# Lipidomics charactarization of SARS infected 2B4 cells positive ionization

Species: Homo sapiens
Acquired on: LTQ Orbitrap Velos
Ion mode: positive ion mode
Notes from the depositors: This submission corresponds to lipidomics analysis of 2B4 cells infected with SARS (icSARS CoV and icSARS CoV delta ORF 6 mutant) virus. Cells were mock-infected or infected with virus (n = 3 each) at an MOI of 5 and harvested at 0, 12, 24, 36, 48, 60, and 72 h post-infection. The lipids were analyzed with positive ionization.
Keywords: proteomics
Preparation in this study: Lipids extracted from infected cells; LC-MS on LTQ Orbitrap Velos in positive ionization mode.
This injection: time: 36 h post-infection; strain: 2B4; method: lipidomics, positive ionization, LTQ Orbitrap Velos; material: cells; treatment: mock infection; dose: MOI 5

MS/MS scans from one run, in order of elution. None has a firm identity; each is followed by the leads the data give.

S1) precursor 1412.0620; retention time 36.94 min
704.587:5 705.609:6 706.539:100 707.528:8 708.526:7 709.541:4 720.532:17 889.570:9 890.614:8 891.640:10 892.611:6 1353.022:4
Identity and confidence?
Ion formula probably C76H153N2O16P2+. This ion alone may not settle the call. Some main peaks are unassigned, so the spectrum may be mixed.

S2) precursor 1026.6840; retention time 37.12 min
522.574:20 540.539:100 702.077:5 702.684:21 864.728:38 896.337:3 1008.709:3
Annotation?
Ion formula probably C52H100NO18+. A better scan would help confirm this. Some main peaks are unassigned, so the spectrum may be mixed.

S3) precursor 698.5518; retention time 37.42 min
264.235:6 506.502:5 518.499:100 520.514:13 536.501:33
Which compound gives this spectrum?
Ion formula probably C40H76NO8+. A better scan would help confirm this.

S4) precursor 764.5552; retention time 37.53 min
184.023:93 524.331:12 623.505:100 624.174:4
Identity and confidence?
Ion formula probably C44H79NO7P+. A better scan would help confirm this.

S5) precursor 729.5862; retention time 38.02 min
184.037:100[C4H11NO5P+] 184.809:3 588.556:12 670.486:23 711.616:14
What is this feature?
Likely formula C41H81N2O6P ([M+H]+, ion C41H82N2O6P+). A better scan would help confirm this. Estimated probability 0.80.

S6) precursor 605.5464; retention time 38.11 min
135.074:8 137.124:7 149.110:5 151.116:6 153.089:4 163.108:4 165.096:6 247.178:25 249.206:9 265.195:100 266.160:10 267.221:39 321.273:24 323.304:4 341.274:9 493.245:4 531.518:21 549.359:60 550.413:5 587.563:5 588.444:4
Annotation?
Ion formula probably C39H73O4+. A better scan would help confirm this.

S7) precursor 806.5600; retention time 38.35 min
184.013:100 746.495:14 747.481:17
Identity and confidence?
Ion formula probably C46H81NO8P+. Likely class: Glycerophospholipids. Estimated probability 0.82.

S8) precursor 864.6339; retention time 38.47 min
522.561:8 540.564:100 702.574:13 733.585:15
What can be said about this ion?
Composition C46H90NO13+; not identified further. A better scan would help confirm this.

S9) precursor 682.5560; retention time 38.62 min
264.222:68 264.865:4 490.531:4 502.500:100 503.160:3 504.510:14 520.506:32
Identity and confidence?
Reads as inorganic or metal-containing ion. Estimated probability 0.80.

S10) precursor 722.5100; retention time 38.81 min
184.034:7 359.250:30 361.262:3 362.225:11 364.248:100[C21H34NO4+] 704.534:17
What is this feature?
Composition C41H73NO7P+; not identified further. Likely class: Glycerophospholipids. A better scan would help confirm this. Estimated probability 0.90.

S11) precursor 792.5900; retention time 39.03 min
184.028:49[C8H9O3P+•] 607.568:5 649.548:7 650.561:12[C40H77NO3P+] 651.528:100 652.161:4
What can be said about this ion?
Ion formula probably C46H83NO7P+. A better scan would help confirm this. Estimated probability 0.69.

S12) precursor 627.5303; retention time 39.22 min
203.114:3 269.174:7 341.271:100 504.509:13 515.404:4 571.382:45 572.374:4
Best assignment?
Ion formula probably C41H71O4+. A better scan would help confirm this.

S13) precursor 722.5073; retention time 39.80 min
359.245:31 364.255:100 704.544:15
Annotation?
Ion formula probably C41H73NO7P+.

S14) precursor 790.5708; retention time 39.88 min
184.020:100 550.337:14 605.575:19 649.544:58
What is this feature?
Ion formula probably C46H81NO7P+. Some main peaks are unassigned, so the spectrum may be mixed.

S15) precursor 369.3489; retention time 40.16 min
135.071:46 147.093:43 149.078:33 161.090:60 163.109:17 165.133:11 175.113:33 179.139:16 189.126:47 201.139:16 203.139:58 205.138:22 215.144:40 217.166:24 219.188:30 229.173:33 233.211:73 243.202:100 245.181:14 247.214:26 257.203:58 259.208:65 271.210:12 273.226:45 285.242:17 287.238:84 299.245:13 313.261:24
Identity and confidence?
Composition C27H45+; not identified further. A better scan would help confirm this. Some main peaks are unassigned, so the spectrum may be mixed.

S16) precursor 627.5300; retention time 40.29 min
203.113:4 269.173:6[C15H25O4+] 339.263:14 340.273:22[C24H36O+•] 341.281:100[C24H37O+] 571.419:23
Which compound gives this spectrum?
Ion formula probably C41H71O4+. Estimated probability 0.81.

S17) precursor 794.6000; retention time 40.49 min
184.039:100[C11H6NO2+] 185.012:21 186.006:6 611.529:4 651.566:5 652.622:8[C41H82NO4+] 653.575:73 735.552:17[C43H78NO6P+•]
Annotation?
Likely formula C46H84NO7P ([M+H]+, ion C46H85NO7P+). Estimated probability 0.75.

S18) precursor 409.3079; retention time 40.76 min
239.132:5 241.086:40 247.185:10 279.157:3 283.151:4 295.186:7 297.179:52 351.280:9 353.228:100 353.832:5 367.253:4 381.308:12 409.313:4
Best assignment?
Ion formula probably C28H41O2+. A better scan would help confirm this. Some main peaks are unassigned, so the spectrum may be mixed.

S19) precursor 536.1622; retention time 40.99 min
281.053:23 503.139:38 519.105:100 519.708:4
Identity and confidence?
Reads as siloxane background ion. A better scan would help confirm this. Estimated probability 0.93.
